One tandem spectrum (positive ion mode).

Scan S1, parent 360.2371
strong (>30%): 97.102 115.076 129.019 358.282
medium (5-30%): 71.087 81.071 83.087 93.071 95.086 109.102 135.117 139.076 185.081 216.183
Tentative composition C18H34NO6+. This scan alone may not settle the call. Elutes at 884 s.
Fragment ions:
- 71.087 C5H11+
- 81.071 C6H9+
- 83.087 C6H11+
- 93.071 C7H9+
- 95.086 C7H11+
- 97.102 C7H13+
- 109.102 C8H13+
- 115.076 C6H11O2+
- 129.019 C5H5O4+
- 135.117 C10H15+
- 139.076 C8H11O2+
- 185.081 C9H13O4+

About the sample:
Source: Fusarium fujikuroi
Mass spectrometer: Q Exactive
Material: culture extract
Medium: high-nitrogen ICI medium (60 mM NH4NO3)
Treatment: unconditioned medium control
Study: Fusarium
Tags: Co-Culture 10% ICI 100% ICI
Repository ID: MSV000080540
